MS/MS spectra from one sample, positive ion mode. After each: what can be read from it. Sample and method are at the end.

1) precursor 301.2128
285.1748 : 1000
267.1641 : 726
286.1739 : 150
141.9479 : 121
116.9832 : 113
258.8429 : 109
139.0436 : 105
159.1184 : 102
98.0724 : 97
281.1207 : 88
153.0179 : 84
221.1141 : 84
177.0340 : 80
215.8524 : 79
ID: Best ion formula, uncertain: C18H30NaO2+. This scan alone may not settle the call. Some main peaks are unassigned, so the spectrum may be mixed. Retention time: 7.7 min.

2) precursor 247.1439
146.0596 : 1000 <C9H8NO+>
118.0657 : 477 <C8H8N+>
170.0587 : 294
143.0737 : 200 <C10H9N+•>
115.0540 : 190 <C9H7+>
144.0844 : 185
145.0831 : 169
188.0689 : 164
119.0690 : 135
142.0627 : 112
117.0750 : 110
147.0659 : 78
154.9424 : 64
103.0557 : 59
133.0542 : 50
84.9640 : 46
97.0283 : 45 <C5H5O2+>
116.0701 : 45 <C5H10NO2+>
ID: Best ion formula, uncertain: C14H19N2O2+. This scan alone may not settle the call. Confidence 0.71. Retention time: 1.3 min.

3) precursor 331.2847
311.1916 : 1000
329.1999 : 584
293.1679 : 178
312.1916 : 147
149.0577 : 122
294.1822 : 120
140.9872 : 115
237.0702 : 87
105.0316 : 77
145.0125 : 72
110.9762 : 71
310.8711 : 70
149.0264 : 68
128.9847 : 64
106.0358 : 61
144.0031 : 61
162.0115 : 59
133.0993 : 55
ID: Composition C19H39O4+; not identified further. This scan alone may not settle the call. Some main peaks are unassigned, so the spectrum may be mixed. Retention time: 7.9 min.

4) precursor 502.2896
459.2466 : 1000 <C21H41NaO7P+ loss of C2H5N>
339.2894 : 440 <C21H39O3+>
460.2488 : 161
195.0043 : 159
441.2413 : 145
340.2874 : 105
260.1260 : 94
284.8637 : 86
346.8377 : 76
413.2991 : 75
461.2516 : 75
406.0233 : 73
297.1118 : 72
379.2725 : 72
172.9711 : 71
375.1870 : 66
431.2258 : 66
502.2965 : 64
ID: Probably LPE 18:1, C23H46NO7P, as [M+Na]+. Confidence 0.76. Retention time: 6.6 min.

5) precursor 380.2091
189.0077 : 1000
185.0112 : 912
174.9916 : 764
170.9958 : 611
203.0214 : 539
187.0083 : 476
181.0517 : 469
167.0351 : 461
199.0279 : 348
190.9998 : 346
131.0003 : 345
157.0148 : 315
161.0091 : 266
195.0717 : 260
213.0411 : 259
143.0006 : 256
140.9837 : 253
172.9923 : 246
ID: Reads as metal adduct ion. Confidence 0.60. Retention time: 8.5 min.

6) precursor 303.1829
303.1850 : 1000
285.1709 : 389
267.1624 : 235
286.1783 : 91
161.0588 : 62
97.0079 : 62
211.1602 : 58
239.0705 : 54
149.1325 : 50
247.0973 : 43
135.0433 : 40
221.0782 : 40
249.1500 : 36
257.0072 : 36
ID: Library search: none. Formula: undetermined. Mass differences fit 2 H2O to 267.1624. Low-mass fragments fit 149.1325 C11H17+. Retention time: 7.8 min.

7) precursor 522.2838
184.0728 : 1000 <C5H15NO4P+>
337.2697 : 340
98.9832 : 195 <H4O4P+>
338.2737 : 168
173.0167 : 120
350.2676 : 118 <C21H36NO3+>
185.0802 : 82 <C9H13O4+>
342.3394 : 73
133.1049 : 65
339.2292 : 65 <C16H36O5P+>
178.9100 : 63
244.0493 : 62
337.1047 : 59 <C13H22O8P+>
461.1952 : 59
389.2335 : 58 <C23H33O5+>
429.9591 : 56
411.1336 : 55
230.8456 : 54
ID: Probably LPS 18:2, C24H44NO9P, as [M+H]+. This scan alone may not settle the call. Confidence 0.71. Retention time: 6.3 min.

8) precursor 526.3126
184.0726 : 1000 <C5H15NO4P+>
341.3032 : 217 <C21H41O3+>
185.0755 : 107
104.1100 : 80
524.3707 : 76
173.0208 : 55 <C3H10O6P+>
124.9990 : 54 <C2H6O4P+>
258.1047 : 47
342.3054 : 43
98.9878 : 41
155.0103 : 32
ID: Probably LPS 18:0, C24H48NO9P, as [M+H]+. Confidence 0.75. Retention time: 7.1 min.

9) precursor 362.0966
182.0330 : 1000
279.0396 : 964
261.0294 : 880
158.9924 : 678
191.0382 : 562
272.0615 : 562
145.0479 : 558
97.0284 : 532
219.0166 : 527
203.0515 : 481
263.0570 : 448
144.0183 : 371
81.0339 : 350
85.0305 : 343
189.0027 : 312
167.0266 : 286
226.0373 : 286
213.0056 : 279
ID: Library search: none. Formula: undetermined. Mass differences fit C6H12O6 to 182.0330. Low-mass fragments fit 97.0284 C5H5O2+, 81.0339 C5H5O+. Retention time: 0.9 min.

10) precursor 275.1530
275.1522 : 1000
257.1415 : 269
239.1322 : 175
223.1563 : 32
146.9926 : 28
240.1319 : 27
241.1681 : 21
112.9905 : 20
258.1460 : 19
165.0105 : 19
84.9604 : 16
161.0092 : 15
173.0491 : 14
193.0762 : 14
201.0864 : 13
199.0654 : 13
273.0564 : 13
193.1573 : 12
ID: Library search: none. Formula: undetermined. Mass differences fit H2O to 257.1415, 2 H2O to 239.1322. Retention time: 6.9 min.

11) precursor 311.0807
156.0766 : 1000 <C6H10N3O2+ (piece *Nc1cc(OC)nc(OC)n1)>
108.0447 : 443 <C6H6NO+>
156.0108 : 273 <C6H6NO2S+ (piece *S(=O)(=O)c1ccc(N)cc1)>
311.0803 : 207 <precursor>
245.1039 : 187 <C12H13N4O2+ loss of H2O2S>
173.0579 : 158 <C9H7N3O+•>
154.0601 : 135
218.0231 : 121 <C6H8N3O4S+ (piece *S(=O)(=O)Nc1cc(OC)nc(OC)n1)>
157.0793 : 91
141.0528 : 87
155.0680 : 70
230.0817 : 64
127.0503 : 62 <C5H7N2O2+>
92.0510 : 58
157.0492 : 38
246.1063 : 32
ID: Likely Sulfadimethoxine, COc1cc(NS(=O)(=O)c2ccc(N)cc2)nc(OC)n1 (C12H14N4O4S, [M+H]+). Likely class: Benzene and substituted derivatives. Confidence 0.78. Retention time: 3.8 min.
Ranked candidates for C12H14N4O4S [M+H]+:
  Sulfadimethoxine, COc1cc(NS(=O)(=O)c2ccc(N)cc2)nc(OC)n1: 78%
  sulphamoprine, COc1cc(OC)nc(NS(=O)(=O)c2ccc(N)cc2)n1: 9%
  Sulfadoxine, COc1ncnc(NS(=O)(=O)c2ccc(N)cc2)c1OC: 5%
  other: 8%

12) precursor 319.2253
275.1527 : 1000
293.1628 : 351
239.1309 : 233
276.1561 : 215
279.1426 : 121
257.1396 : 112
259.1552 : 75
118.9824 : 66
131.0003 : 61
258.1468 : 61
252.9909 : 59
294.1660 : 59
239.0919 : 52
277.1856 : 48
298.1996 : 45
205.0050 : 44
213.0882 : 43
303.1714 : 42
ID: Best ion formula, uncertain: C18H32NaO3+. Another ion of the same compound would help confirm this. Some main peaks are unassigned, so the spectrum may be mixed. Retention time: 7.0 min.

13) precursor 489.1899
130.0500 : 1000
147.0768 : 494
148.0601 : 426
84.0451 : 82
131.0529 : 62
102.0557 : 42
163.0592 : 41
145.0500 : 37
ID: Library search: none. Formula: undetermined. Low-mass fragments fit 130.0500 C5H8NO3+, 84.0451 C4H6NO+. Retention time: 0.3 min.

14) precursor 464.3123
292.2992 : 1000 <C20H38N+>
93.0701 : 132 <C7H9+>
464.3123 : 125 <precursor>
293.2989 : 93
100.9715 : 91
330.9789 : 88
440.1166 : 87
119.0851 : 83 <C9H11+>
140.1413 : 81
227.9431 : 78
252.9815 : 70
178.9376 : 69
247.0165 : 66
359.0905 : 63
159.1109 : 61
310.3130 : 61
369.1587 : 61
381.0213 : 61
ID: Probably LPE O-18:2, C23H46NO6P, as [M+H]+. Confidence 0.73. Retention time: 6.8 min.

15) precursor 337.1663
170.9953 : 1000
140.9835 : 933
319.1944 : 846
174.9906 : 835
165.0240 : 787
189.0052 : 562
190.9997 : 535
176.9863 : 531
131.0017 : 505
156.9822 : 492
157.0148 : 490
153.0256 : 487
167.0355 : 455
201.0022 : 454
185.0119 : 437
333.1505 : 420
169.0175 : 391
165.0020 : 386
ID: Reads as metal adduct ion. This scan alone may not settle the call. Confidence 0.58. Retention time: 8.1 min.

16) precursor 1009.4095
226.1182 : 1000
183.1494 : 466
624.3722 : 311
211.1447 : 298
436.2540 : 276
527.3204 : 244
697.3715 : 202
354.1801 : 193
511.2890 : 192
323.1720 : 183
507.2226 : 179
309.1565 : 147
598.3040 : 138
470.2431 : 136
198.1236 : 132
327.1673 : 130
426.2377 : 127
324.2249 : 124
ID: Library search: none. Formula: undetermined. Retention time: 5.1 min.

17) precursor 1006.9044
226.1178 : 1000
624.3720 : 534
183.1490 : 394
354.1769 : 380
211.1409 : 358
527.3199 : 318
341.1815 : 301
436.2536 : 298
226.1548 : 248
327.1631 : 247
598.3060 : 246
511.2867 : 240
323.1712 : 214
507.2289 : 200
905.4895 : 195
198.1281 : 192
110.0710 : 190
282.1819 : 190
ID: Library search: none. Formula: undetermined. Low-mass fragments fit 110.0710 C5H8N3+. Possible markers: 110.0710 (histidine immonium). Retention time: 5.1 min.

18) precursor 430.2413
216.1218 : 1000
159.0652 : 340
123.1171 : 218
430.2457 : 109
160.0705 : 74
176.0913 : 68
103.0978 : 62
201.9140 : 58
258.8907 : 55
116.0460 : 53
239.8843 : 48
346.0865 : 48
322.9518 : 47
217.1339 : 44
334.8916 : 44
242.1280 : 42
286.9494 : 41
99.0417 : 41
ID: Best ion formula, uncertain: C21H36NO8+. This scan alone may not settle the call. Retention time: 3.4 min.

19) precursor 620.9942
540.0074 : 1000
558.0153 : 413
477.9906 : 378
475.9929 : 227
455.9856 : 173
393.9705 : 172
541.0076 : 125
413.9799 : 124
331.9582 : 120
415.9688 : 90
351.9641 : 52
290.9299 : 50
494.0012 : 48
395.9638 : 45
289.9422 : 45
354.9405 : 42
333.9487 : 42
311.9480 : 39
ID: Reads as inorganic or metal-containing ion. Confidence 0.80. Retention time: 3.1 min.

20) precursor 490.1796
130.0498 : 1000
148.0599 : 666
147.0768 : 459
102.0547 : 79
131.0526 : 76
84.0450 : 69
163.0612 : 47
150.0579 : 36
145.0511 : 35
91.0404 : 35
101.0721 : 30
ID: Reads as magnesium adduct ion (MgC17H30N4O11+). Confidence 0.56. Retention time: 0.4 min.

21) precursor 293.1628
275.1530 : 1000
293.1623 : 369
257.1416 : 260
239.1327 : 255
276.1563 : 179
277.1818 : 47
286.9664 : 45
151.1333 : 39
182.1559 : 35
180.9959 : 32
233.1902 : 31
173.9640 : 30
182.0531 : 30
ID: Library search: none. Formula: undetermined. Mass differences fit H2O to 275.1530, 2 H2O to 257.1416. Retention time: 7.0 min.

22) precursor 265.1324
247.1222 : 1000 <C17H15N2+ loss of H2O>
265.1320 : 983 <precursor>
229.1126 : 533
211.0995 : 420 <C14H13NO+•>
248.1210 : 64
211.0341 : 64
212.1048 : 57
136.9759 : 47
190.0105 : 45
105.0690 : 43 <C8H9+>
167.0413 : 40
169.0661 : 40
229.1560 : 40
110.9739 : 37
185.9633 : 35
260.9110 : 35
128.9615 : 33
213.1007 : 33
ID: Best ion formula, uncertain: C17H17N2O+. This scan alone may not settle the call. Confidence 0.75. Retention time: 6.1 min.

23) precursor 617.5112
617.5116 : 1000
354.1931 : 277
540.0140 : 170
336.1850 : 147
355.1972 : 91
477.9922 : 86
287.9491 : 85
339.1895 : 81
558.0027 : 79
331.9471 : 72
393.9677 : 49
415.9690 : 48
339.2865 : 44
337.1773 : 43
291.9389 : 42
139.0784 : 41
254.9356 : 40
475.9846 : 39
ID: Best ion formula, uncertain: C37H70NaO5+. This scan alone may not settle the call. Retention time: 8.6 min.

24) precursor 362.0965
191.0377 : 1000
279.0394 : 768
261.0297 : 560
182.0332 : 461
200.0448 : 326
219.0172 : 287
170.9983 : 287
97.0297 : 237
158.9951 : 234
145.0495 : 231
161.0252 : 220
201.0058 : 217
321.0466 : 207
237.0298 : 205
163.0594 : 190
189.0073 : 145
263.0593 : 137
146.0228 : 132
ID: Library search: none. Formula: undetermined. Mass differences fit C6H10O5 to 200.0448, C6H12O6 to 182.0332. Retention time: 0.4 min.

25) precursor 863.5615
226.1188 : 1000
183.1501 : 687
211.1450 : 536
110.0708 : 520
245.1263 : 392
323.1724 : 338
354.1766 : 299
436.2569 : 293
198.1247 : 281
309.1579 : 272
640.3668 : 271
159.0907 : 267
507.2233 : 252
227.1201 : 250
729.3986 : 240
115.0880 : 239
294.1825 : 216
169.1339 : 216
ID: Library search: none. Formula: undetermined. Low-mass fragments fit 169.1339 C9H17N2O+, 110.0708 C5H8N3+. Possible markers: 110.0708 (histidine immonium). Retention time: 5.1 min.

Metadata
Organism or sample type: Homo sapiens
Instrument: maXis
Study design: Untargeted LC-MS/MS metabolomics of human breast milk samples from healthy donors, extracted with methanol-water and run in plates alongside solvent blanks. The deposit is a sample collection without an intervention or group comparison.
Method: positive ESI, C18 RP-UPLC, maXis Impact, 5 uL injection
Material: breast milk
Extract: methanol-water (4:1)
Clinical group: healthy
